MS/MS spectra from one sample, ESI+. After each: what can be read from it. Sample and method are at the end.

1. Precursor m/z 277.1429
143.070;999 (C7H11O3+), 173.096;561 (C12H13O+), 135.044;344 (C8H7O2+), 87.044;106 (C4H7O2+), 145.065;84 (C10H9O+), 131.049;78 (C9H7O+), 107.049;77 (C7H7O+), 203.107;57 (C13H15O2+ (C3H6O2 lost)), 147.080;40, 277.142;39 (precursor), 133.065;38, 145.101;36, 79.054;35, 117.070;35, 185.096;27, 158.073;22, 105.070;20, 135.080;20, 91.054;18, 119.086;15, 149.060;13, 121.065;11, 241.122;10
Result: Tentative composition C16H21O4+. Confidence 0.53. tR 5.2 min.
Ranked candidates for C16H20O4 [M+H]+: C=C(C)C(=O)OCC(O)COc1ccc2c(c1)C2CC, p=0.08 | C=CCc1ccccc1OCC(O)COC(=O)C(=C)C (in silico), p=0.04 | not listed, p=0.88

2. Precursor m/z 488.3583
113.060;999 (C6H9O2+), 89.060;581, 133.086;418, 359.207;403 (C18H31O7+), 121.065;371 (C8H9O+), 165.091;300 (C10H13O2+), 277.216;249, 471.332;208 (C26H47O7+ (NH3 lost)), 233.190;176 (C16H25O+), 177.112;116, 209.117;105 (C12H17O3+), 147.080;92 (C10H11O+), 87.044;48 (C4H7O2+), 93.070;41 (C7H9+), 271.154;35, 321.242;34, 315.180;29, 149.096;22, 255.171;20, 131.070;18, 167.107;16, 163.112;16, 119.049;15, 191.107;15, 488.357;15 (precursor), 135.080;13, 253.143;13, 221.138;13
Result: [M+NH4]+ of C26H46O7, probably CC(C)(C)CC(C)(C)c1ccc(OCCOCCOCCOCCOCCOCCO)cc1. Class: Benzene and substituted derivatives. Confidence 0.73. tR 5.3 min.
Ranked candidates for C26H46O7 [M+NH4]+: CC(C)(C)CC(C)(C)c1ccc(OCCOCCOCCOCCOCCOCCO)cc1, p=0.73 | not listed, p=0.27

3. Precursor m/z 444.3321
315.180;999 (C16H27O6+), 89.060;688, 121.065;685 (C8H9O+), 133.086;518, 165.091;465 (C10H13O2+), 427.306;257 (C24H43O6+ (NH3 lost)), 209.117;196 (C12H17O3+), 277.216;183, 233.190;174 (C16H25O+), 147.080;111 (C10H11O+), 177.112;85, 93.070;69 (C7H9+), 227.128;53 (C12H19O4+), 271.154;36, 87.044;31, 321.242;23, 119.049;22, 149.096;21, 91.054;19, 135.080;18, 191.107;18, 163.112;17, 177.127;13, 119.086;13, 159.117;11
Result: [M+NH4]+ of C24H42O6, probably CC(C)(C)CC(C)(C)c1ccc(OCCOCCOCCOCCOCCO)cc1. Class: Benzene and substituted derivatives. Confidence 0.77. tR 5.3 min.
Ranked candidates for C24H42O6 [M+NH4]+: CC(C)(C)CC(C)(C)c1ccc(OCCOCCOCCOCCOCCO)cc1, p=0.77 | not listed, p=0.23

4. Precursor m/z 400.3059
271.154;999 (C14H23O5+), 121.065;539 (C8H9O+), 165.091;389 (C10H13O2+), 89.060;386, 133.086;205, 209.117;105 (C12H17O3+), 383.279;84 (C22H39O5+ (NH3 lost)), 93.070;54 (C7H9+), 147.080;50 (C10H11O+), 277.216;50, 233.190;50, 177.112;49, 372.027;48, 183.102;36, 227.128;24, 113.060;20, 155.081;17, 95.049;13, 87.044;12, 91.054;11, 119.049;10, 197.117;10
Result: [M+NH4]+ of C22H38O5, probably Triton X-45(n=4), CC(C)(C)CC(C)(C)c1ccc(OCCOCCOCCOCCO)cc1. Class: Benzene and substituted derivatives. Confidence 0.79. tR 5.3 min.
Ranked candidates for C22H38O5 [M+NH4]+: Triton X-45(n=4), CC(C)(C)CC(C)(C)c1ccc(OCCOCCOCCOCCO)cc1, p=0.79 | not listed, p=0.21

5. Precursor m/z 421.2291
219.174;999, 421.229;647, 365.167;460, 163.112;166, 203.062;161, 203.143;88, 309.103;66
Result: Composition C27H34O2P+; not identified further. tR 5.3 min.

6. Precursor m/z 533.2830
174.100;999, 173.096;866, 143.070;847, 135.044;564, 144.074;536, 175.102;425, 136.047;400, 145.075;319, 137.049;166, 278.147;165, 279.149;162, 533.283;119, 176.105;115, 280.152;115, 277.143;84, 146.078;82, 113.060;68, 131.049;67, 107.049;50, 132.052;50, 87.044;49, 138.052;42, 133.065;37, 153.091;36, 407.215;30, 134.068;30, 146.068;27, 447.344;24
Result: Small ions: 143.070 C7H11O3+, 113.060 C6H9O2+, 107.049 C7H7O+. Formula: undetermined. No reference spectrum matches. tR 5.3 min.

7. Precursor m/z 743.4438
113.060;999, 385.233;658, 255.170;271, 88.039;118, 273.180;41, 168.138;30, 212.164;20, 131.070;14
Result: Small ions: 113.060 C6H9O2+, 88.039 C3H6NO2+. Ranked ion formulas (unconfirmed): C36H63N4O12+, score 0.16. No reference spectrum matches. tR 5.3 min.

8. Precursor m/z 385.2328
113.060;999 (C6H9O2+), 385.233;839 (precursor), 255.170;395 (C13H23N2O3+), 88.039;323 (C3H6NO2+), 212.164;48 (C12H22NO2+), 131.070;23, 183.038;18, 299.196;12
Result: [M+H]+ of C19H32N2O6; a weak lead is C=C(C)C(=O)OCCOC(=O)NC1CC(C)(C)CC(C)(CNC(=O)OC)C1 or something close to it. Class: Carboxylic acids and derivatives. Confidence 0.51. tR 5.3 min.
Ranked candidates for C19H32N2O6 [M+H]+: C=C(C)C(=O)OCCOC(=O)NC1CC(C)(C)CC(C)(CNC(=O)OC)C1, p=0.41 | C=C(C)C(=O)OCCOC(=O)NCC1(C)CC(NC(=O)OC)CC(C)(C)C1 (in silico), p=0.08 | not listed, p=0.51

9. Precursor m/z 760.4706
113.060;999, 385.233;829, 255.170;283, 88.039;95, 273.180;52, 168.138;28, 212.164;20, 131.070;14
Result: Small ions: 113.060 C6H9O2+, 88.039 C3H6NO2+. Formula: undetermined. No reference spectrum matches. tR 5.3 min.

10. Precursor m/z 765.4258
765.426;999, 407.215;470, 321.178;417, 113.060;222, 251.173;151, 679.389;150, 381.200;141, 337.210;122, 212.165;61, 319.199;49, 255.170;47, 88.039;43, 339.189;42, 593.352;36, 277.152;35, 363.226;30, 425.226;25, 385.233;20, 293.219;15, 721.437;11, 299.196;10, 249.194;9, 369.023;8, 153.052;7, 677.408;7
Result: Small ions: 113.060 C6H9O2+, 88.039 C3H6NO2+. Formula: undetermined. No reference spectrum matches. tR 5.3 min.

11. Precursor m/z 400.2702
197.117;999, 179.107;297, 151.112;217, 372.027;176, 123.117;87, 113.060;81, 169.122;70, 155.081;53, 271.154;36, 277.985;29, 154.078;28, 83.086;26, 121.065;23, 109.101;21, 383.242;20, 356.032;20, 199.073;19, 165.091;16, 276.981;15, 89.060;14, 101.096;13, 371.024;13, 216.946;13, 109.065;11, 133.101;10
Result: Small ions: 169.122 C10H17O2+, 151.112 C10H15O+, 123.117 C9H15+, 113.060 C6H9O2+. Ranked ion formulas (unconfirmed): C21H38NO6+, score 0.36. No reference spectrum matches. tR 5.3 min.

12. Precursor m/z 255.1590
83.086;999 (C6H11+), 87.044;712 (C4H7O2+), 169.122;39, 88.039;36
Result: Ion C14H23O4+, likely [M+H]+ of C14H22O4; structure open. Confidence 0.73. tR 5.3 min.
Ranked candidates for C14H22O4 [M+H]+: 6-(2-methylprop-2-enoyloxy)hexyl 2-methylprop-2-enoate, C=C(C)C(=O)OCCCCCCOC(=O)C(=C)C, p=0.49 | 6-but-2-enoyloxyhexyl but-2-enoate, CC=CC(=O)OCCCCCCOC(=O)C=CC, p=0.04 | not listed, p=0.47

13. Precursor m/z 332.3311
119.086;999 (C9H11+), 332.331;608 (precursor), 220.178;254, 212.237;222 (C14H30N+), 219.174;95, 117.070;31, 91.054;31
Result: [M]+ of C23H42N; probably dodecyl-[(4-ethylphenyl)methyl]-dimethylazanium, CCCCCCCCCCCC[N+](C)(C)Cc1ccc(CC)cc1 or a near isomer. Class: Benzene and substituted derivatives. Confidence 0.70. tR 5.3 min.
Ranked candidates for C23H42N [M]+: dodecyl-[(4-ethylphenyl)methyl]-dimethylazanium, CCCCCCCCCCCC[N+](C)(C)Cc1ccc(CC)cc1, p=0.70 | not listed, p=0.30

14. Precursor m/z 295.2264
277.216;999 (C18H29O2+ (H2O lost)), 151.112;383 (C10H15O+), 93.070;311 (C7H9+), 95.049;259 (C6H7O+), 107.086;236 (C8H11+), 81.070;233 (C6H9+), 161.133;211 (C12H17+), 79.054;181 (C6H7+), 133.101;178 (C10H13+), 105.070;162 (C8H9+), 147.117;149 (C11H15+), 95.086;145 (C7H11+), 81.034;136 (C5H5O+), 135.117;134 (C10H15+), 149.133;133 (C11H17+), 125.096;121 (C8H13O+), 121.101;120 (C9H13+), 241.195;117 (C18H25+ (3 H2O lost)), 109.101;111 (C8H13+), 91.054;103 (C7H7+), 259.206;83 (C18H27O+ (2 H2O lost)), 119.086;83 (C9H11+), 83.049;82 (C5H7O+), 163.148;75 (C12H19+), 83.086;75 (C6H11+), 231.211;75 (C17H27+ (CH2O2 + H2O lost)), 171.117;75, 97.101;72 (C7H13+)
Result: A weak lead: FA 18:3;O, C18H30O3, [M+H]+. Confidence 0.55. tR 5.4 min.

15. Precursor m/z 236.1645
236.165;999 (precursor), 166.086;467 (C9H12NO2+ (C5H10 lost)), 113.060;276 (C6H9O2+), 151.063;210 (C8H9NO2+•), 159.065;69, 178.086;22 (C10H12NO2+ (C4H10 lost)), 218.118;21, 221.141;18, 120.045;15, 150.055;12, 134.060;7
Result: Tentatively Padimate A, CCCCCOC(=O)c1ccc(N(C)C)cc1 (C14H21NO2, [M+H]+). Class: Benzene and substituted derivatives. Confidence 0.60. tR 5.4 min.
Ranked candidates for C14H21NO2 [M+H]+: Padimate A, CCCCCOC(=O)c1ccc(N(C)C)cc1, p=0.75 | 3-methylbutyl 3-(dimethylamino)benzoate, CC(C)CCOC(=O)c1cccc(N(C)C)c1, p=0.04 | not listed, p=0.21

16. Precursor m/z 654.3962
113.060;999 (C6H9O2+), 385.233;143 (C19H33N2O6+), 249.148;129 (C15H21O3+), 255.170;102 (C13H23N2O3+), 279.159;97 (C16H23O4+), 177.127;42 (C12H17O+), 88.039;26, 221.154;19, 205.122;19, 207.138;18, 297.169;10, 131.070;10
Result: Tentative composition C33H56N3O10+. Class: Carboxylic acids and derivatives. Confidence 0.80. tR 5.4 min.

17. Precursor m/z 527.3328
113.060;999 (C6H9O2+), 169.122;770 (C10H17O2+), 385.234;293 (C19H33N2O6+), 255.170;198 (C13H23N2O3+), 83.086;170 (C6H11+), 88.039;97 (C3H6NO2+), 87.044;81 (C4H7O2+), 107.086;65 (C8H11+), 125.096;28, 101.096;21, 131.070;15, 109.101;13, 99.044;13, 441.294;12, 97.101;12, 212.164;11, 187.132;10
Result: Tentative composition C27H47N2O8+. Confidence 0.61. tR 5.5 min.

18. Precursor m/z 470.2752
113.060;999 (C6H9O2+), 453.248;332 (C24H37O8+ (NH3 lost)), 123.117;261 (C9H15+), 235.133;225 (C14H19O3+), 151.112;216 (C10H15O+), 109.101;69 (C8H13+), 207.138;54 (C13H19O2+), 81.070;54 (C6H9+), 130.159;36, 156.138;34, 340.296;31, 129.054;31, 133.101;30, 109.065;30, 371.170;24, 279.159;24, 107.085;23, 357.154;23, 151.076;22, 83.086;19, 123.081;16, 121.101;15, 95.085;15, 95.049;11, 197.081;11, 93.070;10
Result: Ion C24H40NO8+, likely [M+NH4]+ of C24H36O8; structure open. Confidence 0.89. tR 5.5 min.

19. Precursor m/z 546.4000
89.060;999, 133.086;726, 121.065;396 (C8H9O+), 291.232;378 (C19H31O2+), 165.091;292 (C10H13O2+), 247.206;274 (C17H27O+), 85.101;218 (C6H13+), 177.112;210, 403.233;206 (C20H35O8+), 529.373;194 (C29H53O8+ (NH3 lost)), 209.117;132 (C12H17O3+), 147.080;129 (C10H11O+), 87.044;100 (C4H7O2+), 335.258;87, 163.112;51 (C11H15O+), 149.096;46 (C10H13O+), 93.070;44 (C7H9+), 315.180;41 (C16H27O6+), 135.080;38, 191.106;37, 447.347;36, 131.070;32, 221.138;26, 211.133;26, 273.221;25, 359.207;25, 91.054;23, 119.049;22
Result: [M+NH4]+ of C29H52O8; a weak lead is CCCCCCCCCc1ccc(OCCOCCOCCOCCOCCOCCOCCO)cc1 or something close to it. Class: Benzene and substituted derivatives. Confidence 0.52. tR 5.6 min.
Ranked candidates for C29H52O8 [M+NH4]+: CCCCCCCCCc1ccc(OCCOCCOCCOCCOCCOCCOCCO)cc1, p=0.22 | CCCCCCC(C)(C)c1ccc(OCCOCCOCCOCCOCCOCCOCCO)cc1, p=0.18 | not listed, p=0.60

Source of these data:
Sample origin: Homo sapiens
Acquired on: Q Exactive
Study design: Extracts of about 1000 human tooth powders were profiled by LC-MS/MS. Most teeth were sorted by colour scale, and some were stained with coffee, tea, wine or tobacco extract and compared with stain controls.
Material: tooth powder
Extract: methanol-water (1:1)
Method: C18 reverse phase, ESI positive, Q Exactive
Clinical group: no disease reported
Title: phase2 1000 teeth
